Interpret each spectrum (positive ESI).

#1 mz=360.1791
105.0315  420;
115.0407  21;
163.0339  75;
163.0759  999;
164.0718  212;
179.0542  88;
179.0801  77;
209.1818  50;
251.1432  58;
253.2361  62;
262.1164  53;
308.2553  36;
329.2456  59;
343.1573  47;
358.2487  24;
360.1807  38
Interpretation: Best ion formula, uncertain: C20H26NO5+. A better scan would help confirm this. RT 372 s.
Fragment ions: 163.0759 C10H11O2+; 164.0718 C9H10NO2+; 251.1432 C18H19O+; 343.1573 C20H23O5+ (loss of NH3); 360.1807 C20H26NO5+ (precursor)

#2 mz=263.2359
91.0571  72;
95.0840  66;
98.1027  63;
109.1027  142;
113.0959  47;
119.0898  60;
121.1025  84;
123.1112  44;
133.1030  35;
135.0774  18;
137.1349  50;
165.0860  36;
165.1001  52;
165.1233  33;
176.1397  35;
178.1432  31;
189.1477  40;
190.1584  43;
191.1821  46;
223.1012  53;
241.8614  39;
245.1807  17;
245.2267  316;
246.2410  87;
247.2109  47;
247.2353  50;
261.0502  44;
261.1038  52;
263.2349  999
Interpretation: Ion formula C18H31O+; adduct and structure open. Possibly formed in the source. RT 373 s.

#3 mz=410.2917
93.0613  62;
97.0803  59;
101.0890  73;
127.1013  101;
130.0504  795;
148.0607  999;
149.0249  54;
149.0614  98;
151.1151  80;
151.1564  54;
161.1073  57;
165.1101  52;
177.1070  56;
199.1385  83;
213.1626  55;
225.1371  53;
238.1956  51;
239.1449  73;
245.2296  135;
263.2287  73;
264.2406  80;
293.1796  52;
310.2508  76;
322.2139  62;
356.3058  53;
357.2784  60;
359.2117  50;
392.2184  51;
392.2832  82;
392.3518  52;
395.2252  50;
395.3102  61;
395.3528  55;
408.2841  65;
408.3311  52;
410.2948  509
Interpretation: C23H40NO5+; most likely C23H39NO5 as [M+H]+. No structure assigned. RT 375 s.
Fragment ions: 130.0504 C5H8NO3+; 148.0607 C5H10NO4+; 149.0249 C8H5O3+; 213.1626 C16H21+; 392.2832 C23H38NO4+ (loss of H2O); 410.2948 C23H40NO5+ (precursor)

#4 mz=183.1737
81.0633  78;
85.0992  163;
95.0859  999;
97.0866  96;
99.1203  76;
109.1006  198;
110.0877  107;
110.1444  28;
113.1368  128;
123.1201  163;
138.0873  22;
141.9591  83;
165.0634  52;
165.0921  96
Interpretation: Ion formula C12H23O+; adduct and structure open. A better scan would help confirm this. RT 376 s.
Structure candidates, most likely first: 18% Dodecanoic acid, CCCCCCCCCCCC(=O)O as [M+H-H2O]+; 16% Geosmin, CC1CCCC2(C)CCCCC12O as [M+H]+; 3% 6,10-dimethylbicyclo[4.4.0]decan-3-ol, CC1CCCC2(C)CCC(O)CC12 as [M+H]+; 63% other
Fragment ions: 95.0859 C7H11+ (loss of C5H12O); 109.1006 C8H13+ (loss of C4H10O)

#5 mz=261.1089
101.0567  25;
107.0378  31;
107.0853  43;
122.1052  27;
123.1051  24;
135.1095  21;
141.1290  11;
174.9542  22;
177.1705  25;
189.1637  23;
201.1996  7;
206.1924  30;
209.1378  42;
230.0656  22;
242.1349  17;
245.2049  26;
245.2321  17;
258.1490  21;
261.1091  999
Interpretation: Mass differences fit CH5N to 230.0656. Fragments with one fitting formula: 141.1290 C9H17O+. RT 376 s.

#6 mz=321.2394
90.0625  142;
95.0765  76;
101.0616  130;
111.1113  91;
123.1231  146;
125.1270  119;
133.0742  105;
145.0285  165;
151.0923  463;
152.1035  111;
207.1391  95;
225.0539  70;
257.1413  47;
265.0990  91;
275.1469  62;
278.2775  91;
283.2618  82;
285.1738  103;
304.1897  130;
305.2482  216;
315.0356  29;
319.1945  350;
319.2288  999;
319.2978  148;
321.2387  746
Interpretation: Best ion formula, uncertain: C20H33O3+. A better scan would help confirm this. RT 377 s.

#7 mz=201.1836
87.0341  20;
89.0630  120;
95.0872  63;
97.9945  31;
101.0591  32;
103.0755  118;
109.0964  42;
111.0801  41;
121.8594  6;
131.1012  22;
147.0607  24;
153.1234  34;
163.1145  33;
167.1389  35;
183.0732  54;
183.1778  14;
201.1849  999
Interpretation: C12H25O2+; most likely C12H24O2 as [M+H]+. No structure assigned. RT 377 s.

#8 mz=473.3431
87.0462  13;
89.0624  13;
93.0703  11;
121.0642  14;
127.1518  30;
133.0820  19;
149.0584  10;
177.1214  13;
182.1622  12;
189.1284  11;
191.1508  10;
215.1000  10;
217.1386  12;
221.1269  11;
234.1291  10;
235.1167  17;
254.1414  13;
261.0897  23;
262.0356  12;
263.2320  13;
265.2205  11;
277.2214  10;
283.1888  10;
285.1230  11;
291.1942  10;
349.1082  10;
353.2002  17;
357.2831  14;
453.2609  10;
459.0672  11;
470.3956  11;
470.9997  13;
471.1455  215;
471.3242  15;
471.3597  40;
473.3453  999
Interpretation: Best ion formula, uncertain: C26H49O7+. A better scan would help confirm this. RT 379 s.

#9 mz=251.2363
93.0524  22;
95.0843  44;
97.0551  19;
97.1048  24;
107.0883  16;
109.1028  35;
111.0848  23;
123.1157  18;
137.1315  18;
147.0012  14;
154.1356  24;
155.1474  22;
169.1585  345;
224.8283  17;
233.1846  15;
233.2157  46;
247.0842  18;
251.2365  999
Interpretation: Best ion formula, uncertain: C17H31O+. RT 382 s.
Structure candidates for C17H30O [M+H]+, most likely first: 14% 12-(2-Cyclopenten-1-yl)-2-dodecanone, CC(=O)CCCCCCCCCCC1C=CCC1; 7% spiro[5.11]heptadecan-17-one, O=C1CCCCCCCCCCC12CCCCC2; 6% 2,4-dicyclohexylpentan-3-one, CC(C(=O)C(C)C1CCCCC1)C1CCCCC1; 3% 1,1-dicyclohexyl-3-methylbutan-2-one, CC(C)C(=O)C(C1CCCCC1)C1CCCCC1; 3% CC1CCCC(C2CC3CC2C(C)C3(C)C)C1O; 67% other
Fragment ions: 95.0843 C7H11+; 109.1028 C8H13+; 123.1157 C9H15+; 137.1315 C10H17+; 169.1585 C11H21O+ (loss of C6H10); 251.2365 C17H31O+ (precursor)

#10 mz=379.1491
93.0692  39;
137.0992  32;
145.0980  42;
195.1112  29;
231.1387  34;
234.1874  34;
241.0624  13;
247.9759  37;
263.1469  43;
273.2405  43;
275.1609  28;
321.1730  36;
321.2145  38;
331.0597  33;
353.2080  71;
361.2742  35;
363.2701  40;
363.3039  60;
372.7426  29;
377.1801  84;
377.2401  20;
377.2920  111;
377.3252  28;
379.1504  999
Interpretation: Ion formula C21H24NaO5+; adduct and structure open. This ion alone may not settle the call. RT 385 s.

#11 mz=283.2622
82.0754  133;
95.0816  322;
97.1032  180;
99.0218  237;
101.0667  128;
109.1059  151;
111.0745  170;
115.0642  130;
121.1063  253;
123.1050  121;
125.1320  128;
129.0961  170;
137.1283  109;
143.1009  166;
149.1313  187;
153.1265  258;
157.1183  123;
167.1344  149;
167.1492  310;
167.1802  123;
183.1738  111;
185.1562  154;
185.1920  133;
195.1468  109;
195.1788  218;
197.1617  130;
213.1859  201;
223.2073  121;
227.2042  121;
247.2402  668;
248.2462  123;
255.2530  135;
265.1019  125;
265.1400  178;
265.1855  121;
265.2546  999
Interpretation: Ion formula C18H35O2+; adduct and structure open. Some main peaks are unassigned, so the spectrum may be mixed. RT 391 s.

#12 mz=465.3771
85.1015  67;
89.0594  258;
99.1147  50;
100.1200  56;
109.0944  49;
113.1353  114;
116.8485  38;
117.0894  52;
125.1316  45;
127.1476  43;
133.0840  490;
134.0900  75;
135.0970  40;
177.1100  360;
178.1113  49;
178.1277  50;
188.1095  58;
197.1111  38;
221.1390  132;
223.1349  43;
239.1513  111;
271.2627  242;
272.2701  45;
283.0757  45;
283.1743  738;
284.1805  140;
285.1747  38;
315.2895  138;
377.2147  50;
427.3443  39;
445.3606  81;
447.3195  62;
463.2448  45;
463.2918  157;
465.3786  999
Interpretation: C25H53O7+; most likely C25H52O7 as [M+H]+. No structure assigned. A better scan would help confirm this. RT 394 s.
Structure candidates for C25H52O7 [M+H]+, most likely first: 27% CCCCCCCCCCCCCOCCOCCOCCOCCOCCOCCO; 4% CCCCCCCCOCCOCCOCCOCCOCCOCCOCCCCC; 4% CC(C)CCCCCCCCCCOCCOCCOCCOCCOCCOCCO; 4% CCCCCCCOCCOCCOCCOCCOCCOCCOCCCCCC; 3% CCCCCCCCC(CCCC)OCCOCCOCCOCCOCCOCCO; 58% other
Fragment ions: 85.1015 C6H13+; 117.0894 C6H13O2+; 125.1316 C9H17+; 127.1476 C9H19+; 223.1349 C13H19O3+; 239.1513 C10H23O6+; 271.2627 C17H35O2+; 283.1743 C12H27O7+; 315.2895 C19H39O3+; 465.3786 C25H53O7+ (precursor)

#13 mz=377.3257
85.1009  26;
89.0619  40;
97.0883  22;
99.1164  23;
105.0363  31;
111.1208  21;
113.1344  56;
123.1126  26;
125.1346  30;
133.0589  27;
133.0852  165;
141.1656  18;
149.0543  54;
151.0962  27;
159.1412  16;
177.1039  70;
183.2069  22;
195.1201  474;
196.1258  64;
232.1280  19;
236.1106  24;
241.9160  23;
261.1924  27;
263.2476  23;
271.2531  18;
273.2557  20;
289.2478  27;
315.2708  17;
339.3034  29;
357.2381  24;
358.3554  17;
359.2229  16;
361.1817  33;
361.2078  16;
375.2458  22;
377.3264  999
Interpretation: C21H45O5+; most likely C21H44O5 as [M+H]+. No structure assigned. RT 395 s.

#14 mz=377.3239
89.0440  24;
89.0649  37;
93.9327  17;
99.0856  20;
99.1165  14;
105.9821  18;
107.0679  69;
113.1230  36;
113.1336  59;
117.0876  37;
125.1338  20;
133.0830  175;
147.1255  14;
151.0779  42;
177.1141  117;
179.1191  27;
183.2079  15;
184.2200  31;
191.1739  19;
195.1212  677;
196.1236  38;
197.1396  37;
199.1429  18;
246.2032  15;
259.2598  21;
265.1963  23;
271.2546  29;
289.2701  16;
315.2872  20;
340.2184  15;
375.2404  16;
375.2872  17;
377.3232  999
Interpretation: Best ion formula, uncertain: C21H45O5+. RT 396 s.
Structure candidates for C21H44O5 [M+H]+, most likely first: 38% 2-[2-[2-(2-tridecoxyethoxy)ethoxy]ethoxy]ethanol, CCCCCCCCCCCCCOCCOCCOCCOCCO; 4% 2-[2-[2-(2-tridecan-6-yloxyethoxy)ethoxy]ethoxy]ethanol, CCCCCCCC(CCCCC)OCCOCCOCCOCCO; 3% 2-[2-[2-(2-tridecan-7-yloxyethoxy)ethoxy]ethoxy]ethanol, CCCCCCC(CCCCCC)OCCOCCOCCOCCO; 55% other
Fragment ions: 113.1336 C8H17+; 195.1212 C8H19O5+; 377.3232 C21H45O5+ (precursor)

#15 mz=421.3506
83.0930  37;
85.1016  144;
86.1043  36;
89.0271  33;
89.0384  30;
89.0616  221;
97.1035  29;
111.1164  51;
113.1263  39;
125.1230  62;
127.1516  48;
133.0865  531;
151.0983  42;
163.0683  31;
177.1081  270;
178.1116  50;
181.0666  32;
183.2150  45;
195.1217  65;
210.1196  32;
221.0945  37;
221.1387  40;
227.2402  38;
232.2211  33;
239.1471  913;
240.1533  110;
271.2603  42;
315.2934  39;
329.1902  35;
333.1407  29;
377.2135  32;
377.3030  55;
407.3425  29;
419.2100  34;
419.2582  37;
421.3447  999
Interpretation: Fragments with one fitting formula: 111.1164 C8H15+, 85.1016 C6H13+. Tentative formulas, best first: C23H49O6+ 0.35. RT 396 s.

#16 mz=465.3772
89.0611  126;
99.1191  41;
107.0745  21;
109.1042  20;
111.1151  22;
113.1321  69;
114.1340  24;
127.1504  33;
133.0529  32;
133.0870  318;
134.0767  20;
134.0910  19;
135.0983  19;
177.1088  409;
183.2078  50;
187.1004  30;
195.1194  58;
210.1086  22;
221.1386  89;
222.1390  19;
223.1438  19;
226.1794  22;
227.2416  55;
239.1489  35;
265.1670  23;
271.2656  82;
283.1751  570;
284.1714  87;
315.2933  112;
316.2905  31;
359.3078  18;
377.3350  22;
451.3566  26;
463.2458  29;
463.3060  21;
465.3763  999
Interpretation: Best ion formula, uncertain: C25H53O7+. A better scan would help confirm this. RT 398 s.
Structure candidates for C25H52O7 [M+H]+, most likely first: 23% CCCCCCCCCCCCCOCCOCCOCCOCCOCCOCCO; 6% CCCCCCCCOCCOCCOCCOCCOCCOCCOCCCCC; 5% CCCCCCCOCCOCCOCCOCCOCCOCCOCCCCCC; 3% CCCCCCCCCCCCCCOCC(O)COCCOCCOCCOCCO; 3% CCCCCCCCC(CCCC)OCCOCCOCCOCCOCCOCCO; 60% other
Fragment ions: 113.1321 C8H17+; 239.1489 C10H23O6+; 271.2656 C17H35O2+; 283.1751 C12H27O7+; 465.3763 C25H53O7+ (precursor)

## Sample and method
Sample origin: Homo sapiens
Acquired on: maXis
Preparation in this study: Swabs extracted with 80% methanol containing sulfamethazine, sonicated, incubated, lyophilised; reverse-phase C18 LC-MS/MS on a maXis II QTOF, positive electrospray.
Sample: clinical group: deceased; treatment: decomposition of donor body outdoors; extract: 80% methanol; material: skin swab; method: reverse phase C18, positive ESI, maXis II
Title: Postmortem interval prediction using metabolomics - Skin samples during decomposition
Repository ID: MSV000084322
